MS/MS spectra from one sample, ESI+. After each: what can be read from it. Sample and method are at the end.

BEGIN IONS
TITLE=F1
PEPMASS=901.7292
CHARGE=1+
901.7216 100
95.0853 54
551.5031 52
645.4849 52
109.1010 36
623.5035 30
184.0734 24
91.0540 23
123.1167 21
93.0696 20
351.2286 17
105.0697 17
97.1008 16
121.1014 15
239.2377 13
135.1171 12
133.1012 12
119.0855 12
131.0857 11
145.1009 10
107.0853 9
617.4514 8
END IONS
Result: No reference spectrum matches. No formula scored well. Low-mass fragments fit 145.1009 C11H13+, 135.1171 C10H15+, 133.1012 C10H13+, 131.0857 C10H11+, 123.1167 C9H15+, 121.1014 C9H13+, 119.0855 C9H11+, 109.1010 C8H13+, 107.0853 C8H11+, 105.0697 C8H9+, 97.1008 C7H13+, 95.0853 C7H11+, 93.0696 C7H9+, 91.0540 C7H7+. Often a marker: 91.0540 (benzyl or tropylium); isomers are possible. Retention 4214 s.

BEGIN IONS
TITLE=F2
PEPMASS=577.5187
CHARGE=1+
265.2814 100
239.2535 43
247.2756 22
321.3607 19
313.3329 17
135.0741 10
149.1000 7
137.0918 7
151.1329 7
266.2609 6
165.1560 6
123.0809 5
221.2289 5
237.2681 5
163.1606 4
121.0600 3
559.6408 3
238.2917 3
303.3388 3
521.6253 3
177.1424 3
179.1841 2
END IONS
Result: Ion formula C37H69O4+; adduct and structure open. This scan alone may not settle the call. Some main peaks are unassigned, so the spectrum may be mixed. Retention 4222 s.

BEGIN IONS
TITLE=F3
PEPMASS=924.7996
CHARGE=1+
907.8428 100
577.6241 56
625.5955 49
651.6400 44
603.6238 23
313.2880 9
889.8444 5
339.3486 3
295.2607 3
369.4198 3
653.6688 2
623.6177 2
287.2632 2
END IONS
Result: Best ion formula, uncertain: C59H106NO6+. Retention 4223 s.

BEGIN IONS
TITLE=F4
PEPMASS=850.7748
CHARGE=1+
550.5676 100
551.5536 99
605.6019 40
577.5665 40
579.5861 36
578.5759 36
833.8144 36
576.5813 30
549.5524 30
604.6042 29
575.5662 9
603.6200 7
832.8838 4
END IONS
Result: Best ion formula, uncertain: C53H102NO6+. The selected precursor is its M+2 isotope peak. Retention 4223 s.

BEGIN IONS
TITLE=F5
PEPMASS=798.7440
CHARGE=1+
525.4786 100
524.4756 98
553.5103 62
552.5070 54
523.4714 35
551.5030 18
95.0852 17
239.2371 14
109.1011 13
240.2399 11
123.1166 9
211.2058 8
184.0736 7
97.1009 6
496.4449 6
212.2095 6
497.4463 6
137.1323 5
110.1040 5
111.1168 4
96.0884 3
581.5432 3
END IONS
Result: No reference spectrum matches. No formula scored well. Low-mass fragments fit 123.1166 C9H15+, 109.1011 C8H13+, 97.1009 C7H13+, 95.0852 C7H11+. Retention 4224 s.

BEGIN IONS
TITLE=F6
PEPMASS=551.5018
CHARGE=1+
95.0852 100 C7H11+
109.1010 59 C8H13+
123.1168 31 C9H15+
97.1009 29 C7H13+
551.5018 14 precursor
121.1011 12 C9H13+
137.1324 12 C10H17+
135.1169 11 C10H15+
96.0885 9
111.1167 9 C8H15+
239.2369 7 C16H31O+
93.0696 6 C7H9+
110.1043 6
136.1202 6
151.1485 5 C11H19+
149.1325 4 C11H17+
107.0854 4 C8H11+
122.1043 4
98.1042 4
124.1204 3
99.0804 3
296.3304 3
END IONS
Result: Best ion formula, uncertain: C35H67O4+. This scan alone may not settle the call. (p = 0.81). Retention 4224 s.

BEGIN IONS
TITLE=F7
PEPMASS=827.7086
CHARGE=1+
571.6250 100
599.6442 82
545.5997 61 C39H77+
573.6337 18 C41H81+
549.6037 12
577.6699 10
523.5984 8
551.6393 5
552.6634 4
553.6453 4
543.5758 3
526.6862 3
581.6992 3
527.6325 2
525.6418 2
580.6844 2
END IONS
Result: Ion formula C51H96NaO6+; adduct and structure open. This scan alone may not settle the call. (p = 0.97). Retention 4225 s.

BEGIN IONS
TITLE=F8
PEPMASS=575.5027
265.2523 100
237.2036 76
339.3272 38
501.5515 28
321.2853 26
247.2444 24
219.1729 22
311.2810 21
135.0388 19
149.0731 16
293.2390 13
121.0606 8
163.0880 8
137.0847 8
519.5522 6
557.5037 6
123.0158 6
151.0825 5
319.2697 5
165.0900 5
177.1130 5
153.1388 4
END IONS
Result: Best ion formula, uncertain: C37H67O4+. Retention 4227 s.

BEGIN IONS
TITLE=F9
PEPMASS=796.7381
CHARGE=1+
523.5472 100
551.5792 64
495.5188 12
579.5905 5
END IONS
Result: Best ion formula, uncertain: C49H98NO6+. Retention 4230 s.

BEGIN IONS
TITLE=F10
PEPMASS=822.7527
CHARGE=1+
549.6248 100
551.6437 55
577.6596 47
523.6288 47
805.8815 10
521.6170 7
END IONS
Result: Best ion formula, uncertain: C51H100NO6+. Retention 4234 s.

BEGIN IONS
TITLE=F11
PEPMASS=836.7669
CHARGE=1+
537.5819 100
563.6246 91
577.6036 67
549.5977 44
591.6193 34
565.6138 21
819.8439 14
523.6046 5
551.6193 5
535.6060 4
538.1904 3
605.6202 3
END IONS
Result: Ion formula C52H102NO6+; adduct and structure open. This scan alone may not settle the call. Retention 4240 s.

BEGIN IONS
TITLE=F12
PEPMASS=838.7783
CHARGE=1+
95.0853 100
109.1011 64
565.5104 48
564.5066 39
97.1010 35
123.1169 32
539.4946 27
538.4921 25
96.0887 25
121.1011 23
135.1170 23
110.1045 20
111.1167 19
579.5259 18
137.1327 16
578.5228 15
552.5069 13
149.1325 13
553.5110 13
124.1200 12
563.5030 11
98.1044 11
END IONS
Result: Best ion formula, uncertain: C52H102NO6+. Retention 4245 s.

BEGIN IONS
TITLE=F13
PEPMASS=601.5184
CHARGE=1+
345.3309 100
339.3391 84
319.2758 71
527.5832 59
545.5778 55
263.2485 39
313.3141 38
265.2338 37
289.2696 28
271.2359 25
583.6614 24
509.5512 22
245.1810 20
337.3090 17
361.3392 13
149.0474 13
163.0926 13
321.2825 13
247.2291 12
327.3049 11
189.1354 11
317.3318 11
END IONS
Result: Best ion formula, uncertain: C39H69O4+. Some main peaks are unassigned, so the spectrum may be mixed. Retention 4247 s.

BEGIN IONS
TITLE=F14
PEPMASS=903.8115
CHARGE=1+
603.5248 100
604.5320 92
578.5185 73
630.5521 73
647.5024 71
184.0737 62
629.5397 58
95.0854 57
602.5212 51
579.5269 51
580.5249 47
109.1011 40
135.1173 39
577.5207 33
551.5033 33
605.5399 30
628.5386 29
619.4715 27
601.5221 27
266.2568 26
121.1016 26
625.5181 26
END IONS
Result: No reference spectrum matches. No formula scored well. Low-mass fragments fit 135.1173 C10H15+, 121.1016 C9H13+, 109.1011 C8H13+, 95.0854 C7H11+. Retention 4248 s.

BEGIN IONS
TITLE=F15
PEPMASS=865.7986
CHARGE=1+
313.2529 100 C22H33O+
565.5110 43
566.5138 32 C35H68NO4+
579.5270 26
591.5266 25
592.5298 24 C37H70NO4+
95.0853 23 C7H11+
289.2529 22 C20H33O+
564.5065 21
535.5099 20 C35H67O3+
580.5297 19 C36H70NO4+
109.1011 16 C8H13+
578.5229 15
201.1644 15 C15H21+
295.2421 14 C22H31+
215.1800 14 C16H23+
121.1011 14 C9H13+
135.1171 14 C10H15+
590.5238 13
97.1009 12 C7H13+
315.2691 11 C22H35O+
611.5386 9
END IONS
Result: Best ion formula, uncertain: C53H105N2O6+. This ion alone may not settle the call. (p = 0.62). Retention 4255 s.

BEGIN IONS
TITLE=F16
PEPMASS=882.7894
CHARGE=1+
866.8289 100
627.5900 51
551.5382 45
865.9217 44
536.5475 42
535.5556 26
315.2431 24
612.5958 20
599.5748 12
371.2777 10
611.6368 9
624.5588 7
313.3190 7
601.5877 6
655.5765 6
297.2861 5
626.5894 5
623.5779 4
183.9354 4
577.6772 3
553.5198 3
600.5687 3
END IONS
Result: Best ion formula, uncertain: C57H104NO5+. This scan alone may not settle the call. Retention 4257 s.

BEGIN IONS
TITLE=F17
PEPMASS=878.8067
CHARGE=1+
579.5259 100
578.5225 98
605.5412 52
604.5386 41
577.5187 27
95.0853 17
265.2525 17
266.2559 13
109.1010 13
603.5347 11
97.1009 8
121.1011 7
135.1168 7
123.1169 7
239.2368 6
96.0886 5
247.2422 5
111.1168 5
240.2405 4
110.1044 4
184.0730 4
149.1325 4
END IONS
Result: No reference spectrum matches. No formula scored well. Low-mass fragments fit 135.1168 C10H15+, 123.1169 C9H15+, 121.1011 C9H13+, 109.1010 C8H13+, 97.1009 C7H13+, 95.0853 C7H11+. Retention 4264 s.

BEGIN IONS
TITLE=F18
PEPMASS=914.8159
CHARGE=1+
897.8879 100
615.6689 59
605.6946 42 C43H89+
603.6827 24 C43H87+
591.6788 23 C42H87+
641.6850 22
601.6534 19
879.9186 16
577.6712 15
617.6830 15
613.6795 14
627.6672 14
629.6934 12 C45H89+
589.6805 7
565.6899 5
587.7252 4
643.7135 3
339.3607 3
575.6525 2
END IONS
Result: Best ion formula, uncertain: C58H108NO6+. Likely class: Glycerolipids. (p = 0.80). Retention 4266 s.

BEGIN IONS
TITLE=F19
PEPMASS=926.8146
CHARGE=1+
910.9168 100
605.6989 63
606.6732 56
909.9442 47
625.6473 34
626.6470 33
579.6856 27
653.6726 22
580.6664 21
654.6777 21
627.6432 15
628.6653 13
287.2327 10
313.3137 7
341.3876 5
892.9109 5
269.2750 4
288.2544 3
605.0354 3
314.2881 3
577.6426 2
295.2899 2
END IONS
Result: Best ion formula, uncertain: C59H108NO6+. Retention 4268 s.

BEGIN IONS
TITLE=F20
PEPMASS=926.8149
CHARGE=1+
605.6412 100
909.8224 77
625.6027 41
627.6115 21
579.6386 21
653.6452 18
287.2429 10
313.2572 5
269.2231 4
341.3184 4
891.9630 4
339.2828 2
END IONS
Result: Best ion formula, uncertain: C59H108NO6+. Retention 4272 s.

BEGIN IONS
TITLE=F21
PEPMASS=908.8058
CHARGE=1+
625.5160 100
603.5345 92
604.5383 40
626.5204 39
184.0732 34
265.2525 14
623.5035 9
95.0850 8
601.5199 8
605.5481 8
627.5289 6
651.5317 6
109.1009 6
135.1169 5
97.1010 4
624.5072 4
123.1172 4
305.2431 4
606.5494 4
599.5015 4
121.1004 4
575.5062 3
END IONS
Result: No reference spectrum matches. No formula scored well. Low-mass fragments fit 135.1169 C10H15+, 109.1009 C8H13+, 95.0850 C7H11+. Retention 4280 s.

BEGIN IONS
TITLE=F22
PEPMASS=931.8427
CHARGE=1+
629.5424 100
630.5507 89
607.5552 74
95.0853 66 C7H11+
109.1018 65 C8H13+
632.5563 64
606.5573 64
631.5612 62 C36H75N2O6+
675.5332 50
647.4958 40
608.5637 39 C38H74NO4+
628.5432 37 C41H72O4+•
605.5454 35 C34H73N2O6+
657.5718 31 C42H75NO4+•
184.0743 25
121.1009 25 C9H13+
105.0701 23 C8H9+
131.1135 22
866.4366 22
170.0437 22
96.8587 22
290.2594 21 C20H34O+•
END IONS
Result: Best ion formula, uncertain: C58H111N2O6+. This ion alone may not settle the call. (p = 0.90). Retention 4292 s.

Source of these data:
Organism: Homo sapiens
Mass spectrometer: LTQ Orbitrap Velos
Sample metadata: time: 12 hours; material: Calu-3 2B4 cells; method: lipidomics, positive mode; treatment: MERS-CoV delta35 mutant infection
Project: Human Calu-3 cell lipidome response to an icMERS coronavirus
